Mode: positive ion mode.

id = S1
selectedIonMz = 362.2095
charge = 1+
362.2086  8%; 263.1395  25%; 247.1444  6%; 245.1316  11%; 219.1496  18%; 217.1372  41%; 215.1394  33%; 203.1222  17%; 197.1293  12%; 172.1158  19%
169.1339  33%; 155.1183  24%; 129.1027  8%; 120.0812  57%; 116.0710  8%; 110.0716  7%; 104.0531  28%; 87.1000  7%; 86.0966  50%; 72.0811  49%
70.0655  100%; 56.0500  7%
Ion C19H28N3O4+, likely [M+H]+ of C19H27N3O4; structure open. RT = 2.2 min.
Structure candidates for C19H27N3O4 [M+H]+, most likely first: 9% Pro-Phe-Val, CC(C)C(NC(=O)C(Cc1ccccc1)NC(=O)C1CCCN1)C(=O)O; 3% Phe-Pro-Val, CC(C)C(NC(=O)C1CCCN1C(=O)C(N)Cc1ccccc1)C(=O)O; 88% something else
Peak formulas, by exact mass: m/z 56.0500 C3H6N+; m/z 70.0655 C4H8N+; m/z 72.0811 C4H10N+; m/z 86.0966 C5H12N+; m/z 110.0716 C5H8N3+; m/z 116.0710 C5H10NO2+; m/z 120.0812 C8H10N+; m/z 129.1027 C6H13N2O+; m/z 155.1183 C8H15N2O+; m/z 169.1339 C9H17N2O+ (loss of C10H11NO3); m/z 197.1293 C10H17N2O2+ (loss of C9H11NO2); m/z 215.1394 C10H19N2O3+ (loss of C9H9NO); m/z 219.1496 C13H19N2O+ (loss of C6H9NO3); m/z 247.1444 C14H19N2O2+ (loss of C5H9NO2); m/z 263.1395 C14H19N2O3+ (loss of C5H9NO); m/z 362.2086 precursor

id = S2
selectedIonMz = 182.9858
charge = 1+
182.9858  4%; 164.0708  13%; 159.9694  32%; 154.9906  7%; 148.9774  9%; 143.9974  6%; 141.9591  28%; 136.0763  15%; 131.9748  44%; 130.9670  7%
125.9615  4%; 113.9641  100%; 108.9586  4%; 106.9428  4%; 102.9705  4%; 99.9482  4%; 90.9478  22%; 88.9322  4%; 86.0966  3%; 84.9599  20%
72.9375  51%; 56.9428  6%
Likely inorganic or metal-containing ion. RT = 2.3 min

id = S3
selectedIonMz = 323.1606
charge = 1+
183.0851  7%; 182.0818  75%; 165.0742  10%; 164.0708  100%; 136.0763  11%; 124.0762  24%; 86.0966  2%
Best ion formula, uncertain: C16H23N2O5+. RT = 2.3 min.
Peak formulas, by exact mass: m/z 124.0762 C7H10NO+ (loss of C9H13NO4); m/z 136.0763 C8H10NO+ (loss of C8H13NO4); m/z 164.0708 C9H10NO2+ (loss of C7H13NO3); m/z 182.0818 C9H12NO3+ (loss of C7H11NO2)

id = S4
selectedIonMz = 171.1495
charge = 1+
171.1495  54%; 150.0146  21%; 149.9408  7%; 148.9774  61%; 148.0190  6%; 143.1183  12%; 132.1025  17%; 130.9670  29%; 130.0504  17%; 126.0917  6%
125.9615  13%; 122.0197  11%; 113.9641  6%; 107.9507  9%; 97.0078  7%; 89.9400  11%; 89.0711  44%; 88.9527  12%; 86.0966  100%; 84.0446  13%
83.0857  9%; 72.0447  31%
Tentatively 3-Cyclohexyl-1,1-dimethylurea, CN(C)C(=O)NC1CCCCC1 or a related isomer (C9H18N2O, [M+H]+). This scan alone may not settle the call. RT = 2.3 min.
Structure candidates for C9H18N2O [M+H]+, most likely first: 41% 3-Cyclohexyl-1,1-dimethylurea, CN(C)C(=O)NC1CCCCC1; 59% something else
Peak formulas, by exact mass: m/z 72.0447 C3H6NO+ (loss of C6H13N); m/z 83.0857 C6H11+ (loss of C3H8N2O); m/z 84.0446 C4H6NO+ (loss of C5H13N); m/z 86.0966 C5H12N+ (loss of C4H7NO); m/z 89.0711 C3H9N2O+ (loss of C6H10); m/z 126.0917 C7H12NO+ (loss of C2H7N); m/z 143.1183 C7H15N2O+ (loss of C2H4); m/z 171.1495 precursor

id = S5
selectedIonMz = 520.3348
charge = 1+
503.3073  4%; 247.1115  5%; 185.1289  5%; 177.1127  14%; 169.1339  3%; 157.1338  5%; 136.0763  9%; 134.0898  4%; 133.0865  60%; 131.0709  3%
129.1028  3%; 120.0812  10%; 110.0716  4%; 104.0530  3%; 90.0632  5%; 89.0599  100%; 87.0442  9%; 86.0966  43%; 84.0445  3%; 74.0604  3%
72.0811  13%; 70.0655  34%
Best ion formula, uncertain: C22H50NO12+. Class: Organooxygen compounds. RT = 2.3 min.
Peak formulas, by exact mass: m/z 87.0442 C4H7O2+; m/z 89.0599 C4H9O2+; m/z 133.0865 C6H13O3+; m/z 177.1127 C8H17O4+; m/z 247.1115 C18H15O+

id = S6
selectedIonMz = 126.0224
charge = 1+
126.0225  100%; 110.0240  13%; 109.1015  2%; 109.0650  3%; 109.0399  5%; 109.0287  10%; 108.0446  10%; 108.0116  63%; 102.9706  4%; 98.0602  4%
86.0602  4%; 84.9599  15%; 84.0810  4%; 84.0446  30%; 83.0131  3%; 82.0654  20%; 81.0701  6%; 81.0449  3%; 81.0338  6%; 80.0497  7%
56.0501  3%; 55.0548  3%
Taurine, NCCS(=O)(=O)O; C2H7NO3S, [M+H]+. No standard was run. RT = 2.2 min

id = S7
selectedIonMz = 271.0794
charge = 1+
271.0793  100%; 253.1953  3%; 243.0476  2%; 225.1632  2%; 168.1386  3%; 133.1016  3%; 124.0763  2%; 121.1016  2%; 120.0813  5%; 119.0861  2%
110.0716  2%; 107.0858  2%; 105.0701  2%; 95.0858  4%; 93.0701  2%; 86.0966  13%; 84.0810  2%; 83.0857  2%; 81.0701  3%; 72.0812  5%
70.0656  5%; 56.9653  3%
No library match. Formula: undetermined. Mass differences fit C2H4 to 243.0476. Small ions: 133.1016 C10H13+, 124.0763 C7H10NO+, 120.0813 C8H10N+, 119.0861 C9H11+, 110.0716 C5H8N3+, 107.0858 C8H11+, 105.0701 C8H9+, 93.0701 C7H9+, 84.0810 C5H10N+, 83.0857 C6H11+, 81.0701 C6H9+, 70.0656 C4H8N+. Often a marker: 120.0813 (phenylalanine immonium), 110.0716 (histidine immonium), 84.0810 (lysine or pipecolate immonium); isomers are possible. RT = 2.3 min

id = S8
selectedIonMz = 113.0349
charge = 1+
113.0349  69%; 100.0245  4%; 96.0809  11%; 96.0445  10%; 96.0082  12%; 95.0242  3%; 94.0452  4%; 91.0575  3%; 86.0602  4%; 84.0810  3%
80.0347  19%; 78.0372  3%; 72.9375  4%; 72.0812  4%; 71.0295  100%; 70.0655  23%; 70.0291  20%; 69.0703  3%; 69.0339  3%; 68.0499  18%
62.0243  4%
Ion C4H5N2O2+, likely [M+H]+ of C4H4N2O2; structure open. Much of the strong signal is not assigned to this ion. RT = 2.3 min

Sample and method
Organism or sample type: Mus musculus
Mass spectrometer: Q-Exactive
Preparation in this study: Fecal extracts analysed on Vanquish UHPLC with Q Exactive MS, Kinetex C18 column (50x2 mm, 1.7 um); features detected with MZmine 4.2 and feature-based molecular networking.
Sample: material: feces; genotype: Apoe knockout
Study: ApoEKO IHC mousegut
